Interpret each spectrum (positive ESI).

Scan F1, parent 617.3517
617.3514 999 precursor
289.0532 427 C9H14NaO9+
573.3611 217 C28H54NaO10+ (CO2 lost)
599.3405 146 C29H52NaO11+ (H2O lost)
369.2982 108 C20H42NaO4+
351.2873 105 C20H40NaO3+
245.0634 97 C8H14NaO7+
555.3503 57 C28H52NaO9+ (CH2O3 lost)
531.3503 27 C26H52NaO9+ (C3H2O3 lost)
581.3275 19
455.3141 9
Result: Ion C29H54NaO12+, likely [M+Na]+ of C29H54O12; structure open. It comes off at 336 s.

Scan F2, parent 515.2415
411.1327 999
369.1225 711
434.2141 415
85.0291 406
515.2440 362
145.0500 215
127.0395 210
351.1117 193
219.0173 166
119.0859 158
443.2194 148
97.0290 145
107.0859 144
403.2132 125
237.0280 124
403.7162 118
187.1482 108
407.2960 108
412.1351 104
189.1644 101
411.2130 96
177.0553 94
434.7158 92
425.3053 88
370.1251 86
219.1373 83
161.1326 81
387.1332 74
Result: Fragments with one fitting formula: 161.1326 C12H17+, 145.0500 C6H9O4+, 127.0395 C6H7O3+, 119.0859 C9H11+, 107.0859 C8H11+, 97.0290 C5H5O2+, 85.0291 C4H5O2+. It comes off at 340 s.

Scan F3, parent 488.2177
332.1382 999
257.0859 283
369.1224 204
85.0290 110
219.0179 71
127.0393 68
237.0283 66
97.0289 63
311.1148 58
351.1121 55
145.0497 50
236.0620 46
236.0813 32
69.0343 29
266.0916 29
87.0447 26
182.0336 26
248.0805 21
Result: Fragments with one fitting formula: 127.0393 C6H7O3+, 97.0289 C5H5O2+, 85.0290 C4H5O2+. It comes off at 340 s.

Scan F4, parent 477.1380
301.0708 999 C16H13O6+
477.1376 712 precursor
433.1471 408 C20H26NaO9+ (CO2 lost)
355.1000 302 C14H20NaO9+
311.1103 182 C13H20NaO7+
391.1364 66 C18H24NaO8+ (C3H2O3 lost)
271.0426 60 C9H12NaO8+
229.0838 55 C12H14NaO3+
269.0996 34
227.0527 26
Result: Ion C21H26NaO11+, likely [M+Na]+ of C21H26O11; structure open. It comes off at 341 s.
Structure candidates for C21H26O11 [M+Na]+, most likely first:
CC(=CCOC(=O)c1ccccc1)COC1OC(COC(=O)CC(=O)O)C(O)C(O)C1O (in silico) (0.14)
not listed (0.86)

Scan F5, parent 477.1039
301.0709 999 C16H13O6+
433.1472 351
355.1000 247
311.1103 120
391.1370 48
229.0841 39
271.0426 37
Result: Tentatively 6-O-Methylscutellarin, COc1c(OC2OC(C(=O)O)C(O)C(O)C2O)cc2oc(-c3ccc(O)cc3)cc(=O)c2c1O or a related isomer (C22H20O12, [M+H]+). This scan alone may not settle the call. It comes off at 341 s.
Structure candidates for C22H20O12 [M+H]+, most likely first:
6-O-Methylscutellarin, COc1c(OC2OC(C(=O)O)C(O)C(O)C2O)cc2oc(-c3ccc(O)cc3)cc(=O)c2c1O (0.11)
COc1ccc(-c2cc(=O)c3c(O)cc(O)cc3o2)cc1OC1OC(C(=O)O)C(O)C(O)C1O (0.06)
Diosmetin 7-glucuronide, COc1ccc(-c2cc(=O)c3c(O)cc(OC4OC(C(=O)O)C(O)C(O)C4O)cc3o2)cc1O (0.05)
COc1ccc(-c2cc(=O)c3c(O)c(O)c(OC4OC(C(=O)O)C(O)C(O)C4O)cc3o2)cc1 (0.05)
Chrysoeriol glucuronide, COc1cc(-c2cc(=O)c3c(O)cc(OC4OC(C(=O)O)C(O)C(O)C4O)cc3o2)ccc1O (0.03)
not listed (0.70)

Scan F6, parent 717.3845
213.0394 999 C9H9O6+
201.1640 761 C15H21+
127.0392 659 C6H7O3+
451.3216 587 C30H43O3+
205.1591 539 C14H21O+
203.1796 524 C15H23+
247.1699 458 C16H23O2+
187.1483 376 C14H19+
405.3160 342 C29H41O+
469.3323 330 C30H45O4+
423.3257 301 C29H43O2+
203.1434 262 C14H19O+
221.1539 242 C14H21O2+
231.0503 239 C9H11O7+
177.1641 221 C13H21+
175.1484 217 C13H19+
85.0290 201 C4H5O2+
109.0289 200 C6H5O2+
189.1638 182 C14H21+
133.1017 157 C10H13+
213.1636 152 C16H21+
217.1590 151 C15H21O+
173.1329 143 C13H17+
147.1169 142 C11H15+
163.1482 130 C12H19+
191.1433 126 C13H19O+
145.1010 122 C11H13+
219.1746 117 C15H23O+
Result: Tentative composition C39H57O12+. It comes off at 343 s.

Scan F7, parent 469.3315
425.1782 999
469.3312 765 precursor
201.1640 739 C15H21+
221.1150 574
203.1796 447 C15H23+
205.1590 433 C14H21O+
423.3257 350 C29H43O2+ (CH2O2 lost)
451.3215 350 C30H43O3+ (H2O lost)
405.3157 323 C29H41O+ (CH2O2 + H2O lost)
187.1484 317 C14H19+
203.1435 303 C14H19O+
247.1693 277 C16H23O2+
83.0498 273 C5H7O+
161.1328 273 C12H17+
175.1485 249 C13H19+
147.1170 231 C11H15+
383.1679 220
133.1013 200 C10H13+
189.1641 191 C14H21+
177.1639 181 C13H21+
173.1321 168 C13H17+
95.0862 152 C7H11+
149.1325 149 C11H17+
271.0418 143
145.1014 139 C11H13+
159.1169 136 C12H15+
119.0857 135 C9H11+
217.1593 128 C15H21O+
Result: The ion is C30H45O4+. Class: Prenol lipids. It comes off at 344 s.

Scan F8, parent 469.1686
469.1685 999 precursor
425.1785 289 C19H30NaO9+ (CO2 lost)
221.1151 158 C11H18NaO3+
201.1640 95 C15H21+
205.1589 84 C14H21O+
423.3258 81
203.1797 68 C15H23+
405.3156 64
451.3212 62
383.1680 61 C17H28NaO8+ (C3H2O3 lost)
247.1693 56 C16H23O2+
187.1484 47 C14H19+
203.1434 40 C14H19O+
271.0427 36 C9H12NaO8+
147.1170 34 C11H15+
289.0533 33 C9H14NaO9+
161.1326 31 C12H17+
83.0498 31 C5H7O+
189.1638 31 C14H21+
177.1639 27 C13H21+
219.1747 24 C15H23O+
175.1481 24 C13H19+
133.1014 24 C10H13+
221.1503 22
173.1326 21 C13H17+
411.2905 21
149.1326 19 C11H17+
217.1590 19 C15H21O+
Result: Ion C20H30NaO11+, likely [M+Na]+ of C20H30O11; structure open. This scan alone may not settle the call. It comes off at 344 s.

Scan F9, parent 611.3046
611.3038 999 precursor
435.1441 877
289.0531 501 C9H14NaO9+
345.2403 283 C20H34NaO3+
567.3143 100 C28H48NaO10+ (CO2 lost)
593.2933 43 C29H46NaO11+ (H2O lost)
393.0974 32
347.2565 32
245.0629 24
287.0370 20
275.1989 18
Result: Ion C29H48NaO12+, likely [M+Na]+ of C29H48O12; structure open. Class: Prenol lipids. This scan alone may not settle the call. It comes off at 344 s.

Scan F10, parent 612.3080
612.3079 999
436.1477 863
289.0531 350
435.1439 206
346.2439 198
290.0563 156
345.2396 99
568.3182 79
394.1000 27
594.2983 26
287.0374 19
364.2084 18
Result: Tentative composition C29H48NaO12+. The selected precursor is its M+1 isotope peak. It comes off at 345 s.

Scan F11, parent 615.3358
615.3354 999 precursor
597.3254 356 C29H50NaO11+ (H2O lost)
571.3455 288 C28H52NaO10+ (CO2 lost)
579.3134 126
553.3353 117 C28H50NaO9+ (CH2O3 lost)
529.3368 41 C26H50NaO9+ (C3H2O3 lost)
367.2845 37 C22H39O4+
349.2708 35 C20H38NaO3+
287.0377 33 C9H12NaO9+
289.0540 32 C9H14NaO9+
351.2867 21 C20H40NaO3+
511.3242 18 C26H48NaO8+
535.3229 18 C28H48NaO8+ (CH4O4 lost)
243.0473 13
245.0633 10
Result: Ion C29H52NaO12+, likely [M+Na]+ of C29H52O12; structure open. It comes off at 350 s.

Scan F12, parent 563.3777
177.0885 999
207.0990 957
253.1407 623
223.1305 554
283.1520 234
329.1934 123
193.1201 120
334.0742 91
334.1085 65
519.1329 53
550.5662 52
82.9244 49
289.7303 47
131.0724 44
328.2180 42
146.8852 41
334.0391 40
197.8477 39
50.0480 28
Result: Candidate ion formulas, none certain: C27H56NaO10+ (score 0.50, explains 64%). Top candidate: [M+Na]+ of C27H56O10. It comes off at 354 s.

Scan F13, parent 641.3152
641.3152 999 precursor
597.3279 471 C29H50NaO11+ (CO2 lost)
375.2502 330 C21H36NaO4+
393.2616 219 C21H38NaO5+
334.0995 88
555.3134 71 C27H48NaO10+ (C3H2O3 lost)
177.0534 49 C8H10NaO3+
164.9589 42
421.7733 41
406.3734 40
Result: Ion C30H50NaO13+, likely [M+Na]+ of C30H50O13; structure open. It comes off at 360 s.

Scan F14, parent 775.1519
599.1185 999 C32H23O12+
285.0396 628 C15H9O6+
287.0551 390 C15H11O6+
437.0874 313 C23H17O9+
419.0767 304 C23H15O8+
163.0392 218 C9H7O3+
286.0473 186 C15H10O6+•
285.0717 31
540.0669 27
391.0812 26
137.0230 24
257.0443 21
313.0721 21
175.1469 21
Result: Tentative composition C38H31O18+. It comes off at 361 s.

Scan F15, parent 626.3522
626.3518 999 precursor
398.2150 205 C18H33NNaO7+
528.2784 114 C24H43NNaO10+ (C6H10O lost)
464.2984 101 C24H43NNaO6+
564.3511 32 C29H51NNaO8+ (CH2O3 lost)
109.0651 25 C7H9O+
300.1417 21 C12H23NNaO6+
566.3312 16 C28H49NNaO9+ (C2H4O2 lost)
378.2337 14
334.0973 13
446.2912 12
379.2436 10
270.0958 10 C10H17NNaO6+
334.1306 9
466.2805 9 C25H40NO7+
235.1310 9 C12H20NaO3+
334.0629 8
334.1734 8
608.3386 7
424.3081 7
262.0332 7
472.2505 7
425.2131 7
413.1780 7
374.6520 6
77.9866 5
62.0465 5
Result: Ion C30H53NNaO11+, likely [M+Na]+ of C30H53NO11; structure open. This scan alone may not settle the call. It comes off at 369 s.

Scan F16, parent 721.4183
409.3466 999 C29H45O+
105.0188 944 C3H5O4+
127.0392 864 C6H7O3+
85.0291 708 C4H5O2+
203.1795 557 C15H23+
437.3440 521 C30H45O2+
205.1593 322 C14H21O+
189.1642 319 C14H21+
145.0501 284 C6H9O4+
109.0288 282 C6H5O2+
87.0083 243 C3H3O3+
231.0508 231 C9H11O7+
97.0289 216 C5H5O2+
249.1847 181 C16H25O2+
177.1636 155 C13H21+
201.1639 131 C15H21+
191.1800 131 C14H23+
207.1747 118 C14H23O+
391.3373 115 C29H43+
175.1486 107 C13H19+
159.0290 100 C6H7O5+
99.0446 84 C5H7O2+
427.3578 83 C29H47O2+
69.0342 81 C4H5O+
213.1640 75 C16H21+
95.0856 69 C7H11+
81.0345 69 C5H5O+
673.9062 63
Result: Tentative composition C39H61O12+. This scan alone may not settle the call. It comes off at 375 s.

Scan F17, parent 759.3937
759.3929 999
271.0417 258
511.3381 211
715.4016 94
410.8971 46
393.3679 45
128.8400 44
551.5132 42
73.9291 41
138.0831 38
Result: Ion C39H60NaO13+, likely [M+Na]+ of C39H60O13; structure open. It comes off at 377 s.

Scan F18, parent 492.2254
492.2245 999 precursor
342.1566 730 C17H20N5O3+
474.2146 404 C26H28N5O4+ (H2O lost)
152.0569 268 C5H6N5O+
462.2143 102 C25H28N5O4+ (CH2O lost)
191.1069 85 C12H15O2+
302.1248 73 C14H16N5O3+
173.0962 70 C12H13O+
208.0835 69 C8H10N5O2+
334.1006 69
334.1416 65 C16H20N3O5+
436.1962 47
209.0896 32
314.3283 27
177.8301 25
388.4101 25
161.8782 23
68.9408 22
58.0876 18
Result: Tentative composition C26H30N5O5+. This scan alone may not settle the call. It comes off at 384 s.

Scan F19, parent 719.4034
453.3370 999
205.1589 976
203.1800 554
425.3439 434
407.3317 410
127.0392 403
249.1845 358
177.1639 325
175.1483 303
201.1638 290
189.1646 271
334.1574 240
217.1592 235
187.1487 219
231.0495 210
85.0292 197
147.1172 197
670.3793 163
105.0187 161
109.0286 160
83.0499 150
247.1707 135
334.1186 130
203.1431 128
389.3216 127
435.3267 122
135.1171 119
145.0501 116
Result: Fragments with one fitting formula: 147.1172 C11H15+, 145.0501 C6H9O4+, 135.1171 C10H15+, 127.0392 C6H7O3+, 109.0286 C6H5O2+, 105.0187 C3H5O4+, 85.0292 C4H5O2+, 83.0499 C5H7O+. It comes off at 402 s.

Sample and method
Species: Monarda punctata
MS platform: Orbitrap Fusion
Material: leaf
Setting: botanical garden, adult live plants
Title: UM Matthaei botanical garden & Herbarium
